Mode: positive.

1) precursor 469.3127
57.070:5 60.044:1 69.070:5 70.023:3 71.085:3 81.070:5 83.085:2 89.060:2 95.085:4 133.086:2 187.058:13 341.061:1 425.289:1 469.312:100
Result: Ion formula probably C24H46NaO7+. May be an in-source fragment. Retention time: 501 s.
Assigned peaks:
  57.070 = C4H9+
  69.070 = C5H9+
  71.085 = C5H11+
  81.070 = C6H9+
  83.085 = C6H11+
  95.085 = C7H11+
  187.058 = C6H12NaO5+
  469.312 = precursor

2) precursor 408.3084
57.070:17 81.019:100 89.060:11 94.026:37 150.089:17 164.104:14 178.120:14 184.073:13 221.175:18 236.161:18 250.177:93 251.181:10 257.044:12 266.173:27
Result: C22H43NNaO4+; most likely C22H43NO4 as [M+Na]+. No structure assigned. A better scan would help confirm this. Retention time: 501 s.
Assigned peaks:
  57.070 = C4H9+
  81.019 = CH5O4+
  94.026 = C3H5NNaO+
  150.089 = C7H13NNaO+
  164.104 = C8H15NNaO+
  178.120 = C9H17NNaO+
  221.175 = C11H25O4+
  236.161 = C12H23NNaO2+
  250.177 = C13H25NNaO2+
  266.173 = C13H25NNaO3+

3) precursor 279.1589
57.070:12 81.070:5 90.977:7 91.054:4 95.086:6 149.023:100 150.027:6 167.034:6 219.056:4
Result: [M+H]+ of C16H22O4; a weak lead is Dibutyl phthalate, CCCCOC(=O)c1ccccc1C(=O)OCCCC or something close to it. Class: Benzene and substituted derivatives. Retention time: 502 s.
Assigned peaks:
  57.070 = C4H9+
  81.070 = C6H9+
  91.054 = C7H7+
  95.086 = C7H11+
  149.023 = C8H5O3+
  167.034 = C8H7O4+
Candidates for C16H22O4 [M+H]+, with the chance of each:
  Dibutyl phthalate, CCCCOC(=O)c1ccccc1C(=O)OCCCC: 64%
  Diisobutyl phthalate, CC(C)COC(=O)c1ccccc1C(=O)OCC(C)C: 8%
  none of these: 28%

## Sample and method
Acquired on: Q Exactive
Sample metadata: run type: blank; method: C18 positive ESI Q Exactive Plus
Dataset: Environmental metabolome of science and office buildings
Tags: built environment
